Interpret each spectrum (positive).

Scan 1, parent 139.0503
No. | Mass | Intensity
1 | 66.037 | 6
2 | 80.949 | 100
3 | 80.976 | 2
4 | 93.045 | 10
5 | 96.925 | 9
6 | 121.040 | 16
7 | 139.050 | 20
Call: C6H7N2O2+; most likely C6H6N2O2 as [M+H]+. No structure assigned. Some main peaks are unassigned, so the spectrum may be mixed. RT 0.4 min.

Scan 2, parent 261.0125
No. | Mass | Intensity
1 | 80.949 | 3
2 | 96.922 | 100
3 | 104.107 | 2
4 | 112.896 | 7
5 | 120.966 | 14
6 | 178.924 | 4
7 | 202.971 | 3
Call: Likely inorganic or metal-containing ion. RT 0.4 min.

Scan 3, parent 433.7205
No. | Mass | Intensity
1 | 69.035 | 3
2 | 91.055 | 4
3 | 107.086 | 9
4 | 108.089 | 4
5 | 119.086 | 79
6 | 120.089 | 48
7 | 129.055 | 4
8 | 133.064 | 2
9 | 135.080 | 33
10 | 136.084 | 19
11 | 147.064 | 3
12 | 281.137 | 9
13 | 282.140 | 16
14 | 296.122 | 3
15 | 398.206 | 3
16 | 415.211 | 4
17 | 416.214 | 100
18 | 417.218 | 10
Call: Fragments with one fitting formula: 119.086 C9H11+, 107.086 C8H11+. No formula scored well. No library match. RT 0.6 min.

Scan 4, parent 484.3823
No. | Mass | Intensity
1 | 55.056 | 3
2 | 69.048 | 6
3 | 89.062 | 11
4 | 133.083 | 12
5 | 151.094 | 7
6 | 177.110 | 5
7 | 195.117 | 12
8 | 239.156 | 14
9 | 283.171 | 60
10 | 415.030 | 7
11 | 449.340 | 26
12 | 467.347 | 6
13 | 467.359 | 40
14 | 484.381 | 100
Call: Tentative composition C24H54NO8+. The call may need more than this one scan. RT 0.7 min.

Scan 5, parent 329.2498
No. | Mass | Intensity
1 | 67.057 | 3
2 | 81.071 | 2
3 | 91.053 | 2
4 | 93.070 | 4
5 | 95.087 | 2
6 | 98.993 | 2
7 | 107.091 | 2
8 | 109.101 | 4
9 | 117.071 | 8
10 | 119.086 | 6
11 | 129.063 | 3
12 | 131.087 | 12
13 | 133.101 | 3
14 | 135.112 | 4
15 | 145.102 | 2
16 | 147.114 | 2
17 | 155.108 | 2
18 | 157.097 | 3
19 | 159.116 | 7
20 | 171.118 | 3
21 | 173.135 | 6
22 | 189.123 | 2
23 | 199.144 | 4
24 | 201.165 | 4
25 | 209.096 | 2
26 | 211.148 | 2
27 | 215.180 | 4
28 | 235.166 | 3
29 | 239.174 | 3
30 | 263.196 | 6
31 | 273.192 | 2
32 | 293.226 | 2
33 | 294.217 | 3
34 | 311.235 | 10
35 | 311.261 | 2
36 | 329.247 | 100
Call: Fragments with one fitting formula: 171.118 C13H15+, 155.108 C9H15O2+, 145.102 C11H13+, 135.112 C5H15N2O2+, 133.101 C10H13+, 119.086 C9H11+, 117.071 C9H9+, 109.101 C8H13+, 93.070 C7H9+, 81.071 C6H9+. No formula scored well. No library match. RT 0.8 min.

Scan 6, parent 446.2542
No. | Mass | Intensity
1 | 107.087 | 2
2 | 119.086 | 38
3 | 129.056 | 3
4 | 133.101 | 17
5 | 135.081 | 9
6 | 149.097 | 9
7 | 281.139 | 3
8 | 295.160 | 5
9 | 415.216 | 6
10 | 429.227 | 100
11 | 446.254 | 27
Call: Precursor loses NH3 to 429.227. Fragments with one fitting formula: 149.097 C10H13O+, 133.101 C10H13+, 119.086 C9H11+. No formula scored well. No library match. RT 0.8 min.

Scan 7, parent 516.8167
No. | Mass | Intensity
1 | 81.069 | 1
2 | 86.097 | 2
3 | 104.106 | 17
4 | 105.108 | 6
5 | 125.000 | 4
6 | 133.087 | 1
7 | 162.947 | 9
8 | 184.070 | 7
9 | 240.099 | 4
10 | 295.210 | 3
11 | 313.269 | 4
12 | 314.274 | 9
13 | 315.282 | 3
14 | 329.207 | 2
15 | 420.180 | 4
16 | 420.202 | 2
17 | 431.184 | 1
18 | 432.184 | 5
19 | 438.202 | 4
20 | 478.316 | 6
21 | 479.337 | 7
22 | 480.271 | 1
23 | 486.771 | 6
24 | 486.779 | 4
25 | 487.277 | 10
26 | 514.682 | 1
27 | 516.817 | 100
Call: Fragments with one fitting formula: 133.087 C6H13O3+, 104.106 C5H14NO+, 86.097 C5H12N+. Often a marker: 104.106 (choline); isomers are possible. No formula scored well. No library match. RT 1.6 min.

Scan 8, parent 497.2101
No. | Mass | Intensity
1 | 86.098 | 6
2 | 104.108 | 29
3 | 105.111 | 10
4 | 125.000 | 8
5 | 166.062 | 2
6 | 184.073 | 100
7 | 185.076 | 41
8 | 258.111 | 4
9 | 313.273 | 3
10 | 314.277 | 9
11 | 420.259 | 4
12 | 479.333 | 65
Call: Fragments with one fitting formula: 104.108 C5H14NO+, 86.098 C5H12N+. Often a marker: 104.108 (choline); isomers are possible. No formula scored well. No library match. RT 1.7 min.

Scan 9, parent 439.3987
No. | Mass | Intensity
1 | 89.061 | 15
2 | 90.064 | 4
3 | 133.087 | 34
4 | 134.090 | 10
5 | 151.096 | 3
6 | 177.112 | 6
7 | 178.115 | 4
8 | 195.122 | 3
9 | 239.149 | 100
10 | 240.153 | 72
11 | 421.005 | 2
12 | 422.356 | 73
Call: Fragments with one fitting formula: 133.087 C6H13O3+, 89.061 C4H9O2+. Often a marker: 133.087 (polyethylene glycol unit); isomers are possible. No formula scored well. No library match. RT 2.1 min.

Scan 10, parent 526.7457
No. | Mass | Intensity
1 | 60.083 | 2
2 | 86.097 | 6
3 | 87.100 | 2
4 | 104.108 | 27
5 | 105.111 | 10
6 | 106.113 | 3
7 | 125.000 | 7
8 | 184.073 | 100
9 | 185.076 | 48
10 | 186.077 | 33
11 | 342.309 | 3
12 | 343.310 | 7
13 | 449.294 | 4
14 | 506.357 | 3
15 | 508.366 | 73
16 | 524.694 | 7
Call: Fragments with one fitting formula: 104.108 C5H14NO+, 86.097 C5H12N+. Often a marker: 104.108 (choline); isomers are possible. No formula scored well. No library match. RT 2.4 min.

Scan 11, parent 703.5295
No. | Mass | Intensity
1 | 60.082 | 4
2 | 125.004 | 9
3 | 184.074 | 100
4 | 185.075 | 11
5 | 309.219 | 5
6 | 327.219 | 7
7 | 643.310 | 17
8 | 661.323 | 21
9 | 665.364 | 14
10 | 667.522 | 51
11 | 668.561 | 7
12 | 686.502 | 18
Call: Precursor loses NH3 to 686.502. Tentative formulas, best first: C38H75N2O7S+, score 0.35. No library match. RT 3.3 min.

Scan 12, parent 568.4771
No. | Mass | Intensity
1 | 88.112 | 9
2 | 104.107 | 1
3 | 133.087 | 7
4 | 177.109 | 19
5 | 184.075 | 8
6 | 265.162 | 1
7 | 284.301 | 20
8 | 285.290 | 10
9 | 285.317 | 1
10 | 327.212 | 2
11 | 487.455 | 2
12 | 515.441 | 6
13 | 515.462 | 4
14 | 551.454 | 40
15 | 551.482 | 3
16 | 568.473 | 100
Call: Precursor loses NH3 to 551.454. Fragments with one fitting formula: 88.112 C5H14N+. No formula scored well. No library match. RT 3.5 min.

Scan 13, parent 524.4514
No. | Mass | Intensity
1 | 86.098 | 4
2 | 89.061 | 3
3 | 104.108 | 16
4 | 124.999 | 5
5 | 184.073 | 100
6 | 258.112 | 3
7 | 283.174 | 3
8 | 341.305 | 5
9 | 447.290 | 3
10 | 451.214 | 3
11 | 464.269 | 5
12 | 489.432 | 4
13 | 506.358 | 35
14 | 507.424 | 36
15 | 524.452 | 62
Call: Precursor loses NH3 to 507.424. Fragments with one fitting formula: 104.108 C5H14NO+. Often a marker: 104.108 (choline); isomers are possible. No formula scored well. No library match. RT 3.6 min.

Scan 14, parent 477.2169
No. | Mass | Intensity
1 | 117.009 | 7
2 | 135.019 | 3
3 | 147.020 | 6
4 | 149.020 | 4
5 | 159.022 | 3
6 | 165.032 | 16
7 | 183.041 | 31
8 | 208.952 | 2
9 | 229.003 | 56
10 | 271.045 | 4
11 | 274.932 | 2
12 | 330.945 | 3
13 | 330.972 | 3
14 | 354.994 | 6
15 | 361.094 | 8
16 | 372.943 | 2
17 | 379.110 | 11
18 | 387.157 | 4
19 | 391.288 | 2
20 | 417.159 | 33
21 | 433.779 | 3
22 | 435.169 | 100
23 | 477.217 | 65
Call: Tentative composition C22H39O7P2+. RT 4.0 min.
Annotated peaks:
- 147.020 = C5H8O3P+
- 165.032 = C5H10O4P+
- 229.003 = C5H11O6P2+
- 379.110 = C15H25O7P2+ loss of C7H14
- 417.159 = C19H31O6P2+ loss of C3H8O
- 435.169 = C19H33O7P2+ loss of C3H6
- 477.217 = precursor

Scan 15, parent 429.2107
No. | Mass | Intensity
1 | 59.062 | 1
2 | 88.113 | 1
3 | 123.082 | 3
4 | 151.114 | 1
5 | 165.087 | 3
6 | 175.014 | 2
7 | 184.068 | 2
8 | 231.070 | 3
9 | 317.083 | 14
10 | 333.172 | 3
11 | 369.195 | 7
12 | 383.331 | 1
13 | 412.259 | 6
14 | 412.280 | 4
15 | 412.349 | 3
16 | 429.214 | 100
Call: The ion is C20H38NaO4S2+. This ion alone may not settle the call. RT 4.1 min.

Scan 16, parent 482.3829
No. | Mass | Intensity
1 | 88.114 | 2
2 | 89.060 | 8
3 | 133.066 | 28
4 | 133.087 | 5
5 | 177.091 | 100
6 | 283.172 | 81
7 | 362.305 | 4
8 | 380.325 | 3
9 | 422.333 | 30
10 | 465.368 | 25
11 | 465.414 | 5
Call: Fragments with one fitting formula: 133.087 C6H13O3+, 89.060 C4H9O2+. No formula scored well. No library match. RT 4.5 min.

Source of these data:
Species: Rattus norvegicus
Time: 52 weeks of diet
Genotype: high capacity runner
Treatment: caloric restriction 40%
Method: reversed phase LC-QTOF
Material: plasma
Feeding state: Fast
Project: Metabolomics Workbench ST000758 - GNPS - Effects of caloric restriction in HCR/LCR rats
Tags: Metabolomics Workbench, ST000758, MS analysis
MassIVE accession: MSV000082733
